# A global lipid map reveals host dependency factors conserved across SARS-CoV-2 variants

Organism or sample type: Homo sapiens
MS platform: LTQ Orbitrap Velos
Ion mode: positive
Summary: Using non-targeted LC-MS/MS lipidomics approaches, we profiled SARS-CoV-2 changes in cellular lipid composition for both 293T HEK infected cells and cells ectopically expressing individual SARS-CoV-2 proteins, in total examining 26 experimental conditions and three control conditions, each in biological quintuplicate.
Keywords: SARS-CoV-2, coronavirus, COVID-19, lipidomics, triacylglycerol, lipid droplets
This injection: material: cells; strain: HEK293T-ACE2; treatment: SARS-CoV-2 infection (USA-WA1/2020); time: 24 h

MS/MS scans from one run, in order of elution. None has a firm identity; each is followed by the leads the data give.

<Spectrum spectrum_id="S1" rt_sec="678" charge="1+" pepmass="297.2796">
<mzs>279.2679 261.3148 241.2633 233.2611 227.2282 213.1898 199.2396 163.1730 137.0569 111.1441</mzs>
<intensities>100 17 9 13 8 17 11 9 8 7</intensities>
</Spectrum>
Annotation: Tentative composition C19H37O2+.

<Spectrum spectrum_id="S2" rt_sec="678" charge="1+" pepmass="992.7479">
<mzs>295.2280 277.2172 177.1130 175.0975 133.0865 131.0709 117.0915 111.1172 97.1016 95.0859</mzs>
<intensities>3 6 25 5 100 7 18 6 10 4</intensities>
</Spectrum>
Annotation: C50H106NO17+; most likely C50H102O17 as [M+NH4]+. No structure assigned.
Peak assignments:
95.0859 C7H11+
97.1016 C7H13+
111.1172 C8H15+
117.0915 C6H13O2+
131.0709 C6H11O3+
133.0865 C6H13O3+
175.0975 C8H15O4+
177.1130 C8H17O4+
277.2172 C18H29O2+
Structure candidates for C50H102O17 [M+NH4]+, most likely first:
CCCCCCCCCCCCCCCCCCOCCOCCOCCOCCOCCOCCOCCOCCOCCOCCOCCOCCOCCOCCOCCOCCO (50%)
CC(C)CCCCCCCCCCCCCCCOCCOCCOCCOCCOCCOCCOCCOCCOCCOCCOCCOCCOCCOCCOCCOCCO (5%)
something else (45%)

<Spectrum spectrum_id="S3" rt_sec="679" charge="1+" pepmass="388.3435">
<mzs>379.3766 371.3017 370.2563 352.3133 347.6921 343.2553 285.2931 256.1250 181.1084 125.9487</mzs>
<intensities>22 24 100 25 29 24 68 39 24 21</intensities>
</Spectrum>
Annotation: Tentative composition C22H46NO4+. A better scan would help confirm this.

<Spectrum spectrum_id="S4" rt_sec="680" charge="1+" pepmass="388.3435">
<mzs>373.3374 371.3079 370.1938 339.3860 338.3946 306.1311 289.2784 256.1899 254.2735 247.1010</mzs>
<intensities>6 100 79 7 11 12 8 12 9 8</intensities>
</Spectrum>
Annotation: Tentative composition C22H46NO4+. Some main peaks are unassigned, so the spectrum may be mixed.

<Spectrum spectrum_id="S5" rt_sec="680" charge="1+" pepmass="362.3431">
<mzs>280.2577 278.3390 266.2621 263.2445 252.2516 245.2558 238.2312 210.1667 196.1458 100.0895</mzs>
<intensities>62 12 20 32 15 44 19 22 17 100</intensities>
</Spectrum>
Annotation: Tentative composition C24H44NO+. A better scan would help confirm this. Some main peaks are unassigned, so the spectrum may be mixed.

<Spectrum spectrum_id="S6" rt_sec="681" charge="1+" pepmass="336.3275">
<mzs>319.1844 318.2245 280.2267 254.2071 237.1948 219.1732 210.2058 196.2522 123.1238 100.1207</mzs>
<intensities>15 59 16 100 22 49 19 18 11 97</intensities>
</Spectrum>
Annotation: Tentative composition C22H42NO+. A better scan would help confirm this. Some main peaks are unassigned, so the spectrum may be mixed.

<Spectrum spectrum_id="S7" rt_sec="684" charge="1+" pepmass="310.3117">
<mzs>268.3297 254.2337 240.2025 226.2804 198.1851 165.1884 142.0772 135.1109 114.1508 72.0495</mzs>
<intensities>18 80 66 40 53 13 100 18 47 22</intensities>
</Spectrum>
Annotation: Ion formula C20H40NO+; adduct and structure open. A better scan would help confirm this. Some main peaks are unassigned, so the spectrum may be mixed.

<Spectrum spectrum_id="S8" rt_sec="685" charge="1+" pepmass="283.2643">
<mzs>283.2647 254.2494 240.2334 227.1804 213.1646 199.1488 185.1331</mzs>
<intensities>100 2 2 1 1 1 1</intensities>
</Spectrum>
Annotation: Tentative composition C18H35O2+. A better scan would help confirm this.

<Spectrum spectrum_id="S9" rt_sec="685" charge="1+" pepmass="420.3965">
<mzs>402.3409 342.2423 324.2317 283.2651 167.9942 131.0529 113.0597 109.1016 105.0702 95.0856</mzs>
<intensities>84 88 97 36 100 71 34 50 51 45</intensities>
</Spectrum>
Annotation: By mass alone: 109.1016 C8H13+, 105.0702 C8H9+, 95.0856 C7H11+. Formula: undetermined. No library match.

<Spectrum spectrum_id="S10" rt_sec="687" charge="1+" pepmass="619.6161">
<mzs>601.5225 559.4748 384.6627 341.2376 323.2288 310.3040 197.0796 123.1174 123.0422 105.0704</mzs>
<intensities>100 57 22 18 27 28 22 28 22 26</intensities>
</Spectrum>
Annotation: By mass alone: 123.1174 C9H15+, 105.0704 C8H9+. Formula: undetermined. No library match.

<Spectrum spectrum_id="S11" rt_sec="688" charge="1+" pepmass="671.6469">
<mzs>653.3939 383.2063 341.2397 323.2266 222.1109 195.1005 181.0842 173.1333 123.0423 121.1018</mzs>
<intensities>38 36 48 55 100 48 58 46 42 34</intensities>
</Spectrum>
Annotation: By mass alone: 173.1333 C13H17+, 121.1018 C9H13+. Formula: undetermined. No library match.

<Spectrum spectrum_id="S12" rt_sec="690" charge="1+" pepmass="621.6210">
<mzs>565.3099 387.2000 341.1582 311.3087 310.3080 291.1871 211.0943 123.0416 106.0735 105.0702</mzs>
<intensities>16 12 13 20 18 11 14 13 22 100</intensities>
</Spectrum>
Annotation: By mass alone: 105.0702 C8H9+. Formula: undetermined. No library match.

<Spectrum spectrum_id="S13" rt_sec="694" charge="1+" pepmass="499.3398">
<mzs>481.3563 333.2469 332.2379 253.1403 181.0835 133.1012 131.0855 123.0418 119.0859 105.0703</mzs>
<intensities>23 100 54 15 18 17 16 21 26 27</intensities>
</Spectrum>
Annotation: By mass alone: 133.1012 C10H13+, 131.0855 C10H11+, 119.0859 C9H11+, 105.0703 C8H9+. Formula: undetermined. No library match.

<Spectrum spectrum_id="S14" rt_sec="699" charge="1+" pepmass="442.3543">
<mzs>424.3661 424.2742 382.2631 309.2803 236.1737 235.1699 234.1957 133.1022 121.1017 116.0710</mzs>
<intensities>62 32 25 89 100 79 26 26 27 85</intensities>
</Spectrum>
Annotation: Tentative composition C25H48NO5+. A better scan would help confirm this.
Peak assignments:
116.0710 C5H10NO2+
121.1017 C9H13+
133.1022 C10H13+
235.1699 C15H23O2+
309.2803 C20H37O2+

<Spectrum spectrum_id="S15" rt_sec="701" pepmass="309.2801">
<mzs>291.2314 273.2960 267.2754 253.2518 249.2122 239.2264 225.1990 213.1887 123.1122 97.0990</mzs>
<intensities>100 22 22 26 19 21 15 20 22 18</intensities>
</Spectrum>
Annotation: Tentative composition C20H37O2+. Some main peaks are unassigned, so the spectrum may be mixed.

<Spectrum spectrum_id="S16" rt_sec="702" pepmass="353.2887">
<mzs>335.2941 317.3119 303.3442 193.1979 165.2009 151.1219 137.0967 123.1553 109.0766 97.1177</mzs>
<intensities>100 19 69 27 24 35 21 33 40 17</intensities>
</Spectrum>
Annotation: Losses from the precursor: HCl to 317.3119. By mass alone: 137.0967 C9H13O+, 109.0766 C6H9N2+. Formula: undetermined. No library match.

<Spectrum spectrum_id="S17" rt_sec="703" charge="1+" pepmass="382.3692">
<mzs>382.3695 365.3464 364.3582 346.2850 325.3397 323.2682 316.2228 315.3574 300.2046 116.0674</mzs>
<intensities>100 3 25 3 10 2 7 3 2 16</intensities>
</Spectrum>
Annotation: C24H48NO2+; most likely C24H47NO2 as [M+H]+. No structure assigned.

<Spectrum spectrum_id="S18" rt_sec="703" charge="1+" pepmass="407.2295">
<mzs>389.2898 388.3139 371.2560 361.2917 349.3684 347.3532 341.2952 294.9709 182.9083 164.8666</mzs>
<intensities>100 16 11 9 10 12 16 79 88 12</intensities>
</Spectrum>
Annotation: Tentative composition C20H39O4S2+. A better scan would help confirm this. Some main peaks are unassigned, so the spectrum may be mixed.

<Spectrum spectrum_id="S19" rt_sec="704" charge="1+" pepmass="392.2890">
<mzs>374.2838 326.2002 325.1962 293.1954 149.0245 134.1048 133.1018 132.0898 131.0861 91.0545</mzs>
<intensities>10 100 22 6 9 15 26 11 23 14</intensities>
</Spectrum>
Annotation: By mass alone: 133.1018 C10H13+, 131.0861 C10H11+, 91.0545 C7H7+. Formula: undetermined. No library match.

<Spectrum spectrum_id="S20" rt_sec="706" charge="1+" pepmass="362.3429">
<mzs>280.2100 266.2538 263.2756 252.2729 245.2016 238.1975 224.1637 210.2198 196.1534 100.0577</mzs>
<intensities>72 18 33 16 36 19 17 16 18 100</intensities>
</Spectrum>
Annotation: Tentative composition C24H44NO+. Some main peaks are unassigned, so the spectrum may be mixed.

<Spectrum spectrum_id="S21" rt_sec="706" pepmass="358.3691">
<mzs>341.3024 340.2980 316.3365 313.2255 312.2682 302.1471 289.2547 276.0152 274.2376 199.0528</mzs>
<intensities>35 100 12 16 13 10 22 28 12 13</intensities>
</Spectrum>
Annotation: Tentative composition C22H48NO2+. Some main peaks are unassigned, so the spectrum may be mixed.

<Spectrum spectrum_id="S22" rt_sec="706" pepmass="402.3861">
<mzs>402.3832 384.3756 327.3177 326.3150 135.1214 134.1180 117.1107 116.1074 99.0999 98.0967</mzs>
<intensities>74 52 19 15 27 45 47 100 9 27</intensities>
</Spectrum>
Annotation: C24H50NO3+; most likely C24H49NO3 as [M+H]+. No structure assigned. What was isolated is the M+2 isotope of that ion.

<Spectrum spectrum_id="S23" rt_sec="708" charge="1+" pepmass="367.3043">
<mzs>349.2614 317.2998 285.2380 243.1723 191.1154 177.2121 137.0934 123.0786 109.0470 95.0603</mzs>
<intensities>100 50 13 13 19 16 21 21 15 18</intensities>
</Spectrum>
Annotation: By mass alone: 95.0603 C5H7N2+. Formula: undetermined. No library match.

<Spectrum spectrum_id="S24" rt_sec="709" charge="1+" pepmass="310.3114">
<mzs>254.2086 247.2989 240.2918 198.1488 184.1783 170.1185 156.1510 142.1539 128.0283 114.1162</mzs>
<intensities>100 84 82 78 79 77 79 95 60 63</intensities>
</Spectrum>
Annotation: Tentative composition C20H40NO+. A better scan would help confirm this. Some main peaks are unassigned, so the spectrum may be mixed.

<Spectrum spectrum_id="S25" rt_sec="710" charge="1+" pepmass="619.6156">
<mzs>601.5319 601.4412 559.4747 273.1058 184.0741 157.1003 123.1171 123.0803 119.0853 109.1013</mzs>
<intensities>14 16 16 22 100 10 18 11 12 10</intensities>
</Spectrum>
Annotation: By mass alone: 123.1171 C9H15+, 109.1013 C8H13+. Formula: undetermined. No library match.

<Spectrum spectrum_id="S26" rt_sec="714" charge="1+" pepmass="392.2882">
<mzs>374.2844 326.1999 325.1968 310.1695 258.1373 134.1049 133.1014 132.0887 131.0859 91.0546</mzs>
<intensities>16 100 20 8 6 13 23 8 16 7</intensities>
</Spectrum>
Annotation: By mass alone: 133.1014 C10H13+, 131.0859 C10H11+, 91.0546 C7H7+. Formula: undetermined. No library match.

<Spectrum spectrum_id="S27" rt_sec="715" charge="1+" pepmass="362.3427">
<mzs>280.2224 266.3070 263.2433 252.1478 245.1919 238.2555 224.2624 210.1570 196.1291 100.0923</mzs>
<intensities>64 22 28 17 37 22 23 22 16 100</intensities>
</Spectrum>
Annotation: Tentative composition C24H44NO+. Some main peaks are unassigned, so the spectrum may be mixed.

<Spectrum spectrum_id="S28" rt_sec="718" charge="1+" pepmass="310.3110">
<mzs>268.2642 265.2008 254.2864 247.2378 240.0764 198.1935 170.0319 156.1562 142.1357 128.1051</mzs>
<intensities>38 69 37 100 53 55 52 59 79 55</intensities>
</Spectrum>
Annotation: Tentative composition C20H40NO+. A better scan would help confirm this. Some main peaks are unassigned, so the spectrum may be mixed.

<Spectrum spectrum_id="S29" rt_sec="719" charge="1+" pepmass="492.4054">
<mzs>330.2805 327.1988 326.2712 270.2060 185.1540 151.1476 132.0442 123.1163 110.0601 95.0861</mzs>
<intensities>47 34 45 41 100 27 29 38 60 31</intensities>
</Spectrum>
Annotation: Tentative composition C30H54NO4+. A better scan would help confirm this.
Peak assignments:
95.0861 C7H11+
110.0601 C6H8NO+
123.1163 C9H15+
132.0442 C8H6NO+
185.1540 C11H21O2+
326.2712 C19H36NO3+
330.2805 C22H36NO+

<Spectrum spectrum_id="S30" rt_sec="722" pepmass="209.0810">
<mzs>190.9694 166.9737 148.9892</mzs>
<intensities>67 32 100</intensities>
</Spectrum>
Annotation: Tentative composition C11H13O4+. A better scan would help confirm this. Some main peaks are unassigned, so the spectrum may be mixed.

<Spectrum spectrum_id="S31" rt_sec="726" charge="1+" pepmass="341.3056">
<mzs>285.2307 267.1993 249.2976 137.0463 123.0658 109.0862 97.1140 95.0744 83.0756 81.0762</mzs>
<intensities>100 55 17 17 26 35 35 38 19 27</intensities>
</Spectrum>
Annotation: Tentative composition C21H41O3+. A better scan would help confirm this. Some main peaks are unassigned, so the spectrum may be mixed.

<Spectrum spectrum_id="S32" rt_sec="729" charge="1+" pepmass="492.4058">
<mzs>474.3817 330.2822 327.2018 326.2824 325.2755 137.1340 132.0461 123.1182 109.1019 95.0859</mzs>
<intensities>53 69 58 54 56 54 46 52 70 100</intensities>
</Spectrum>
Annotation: Tentative composition C30H54NO4+.
Peak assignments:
95.0859 C7H11+
109.1019 C8H13+
123.1182 C9H15+
137.1340 C10H17+
325.2755 C20H37O3+

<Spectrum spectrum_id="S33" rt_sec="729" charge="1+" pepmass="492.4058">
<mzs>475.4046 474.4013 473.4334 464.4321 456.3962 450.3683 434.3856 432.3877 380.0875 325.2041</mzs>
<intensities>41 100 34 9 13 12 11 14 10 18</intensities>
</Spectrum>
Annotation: Tentative composition C30H54NO4+.

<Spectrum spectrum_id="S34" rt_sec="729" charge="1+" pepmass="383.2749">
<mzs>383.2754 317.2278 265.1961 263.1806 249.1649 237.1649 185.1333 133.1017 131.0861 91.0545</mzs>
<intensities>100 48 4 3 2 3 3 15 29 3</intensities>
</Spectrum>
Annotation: Candidate ion formulas, none certain: C29H35+ 0.77. Assuming C29H35+: peaks explained: 317.2278 C24H29+, 265.1961 C20H25+, 263.1806 C20H23+, 249.1649 C19H21+, 237.1649 C18H21+, 185.1333 C14H17+, 133.1017 C10H13+, 131.0861 C10H11+, 91.0545 C7H7+. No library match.
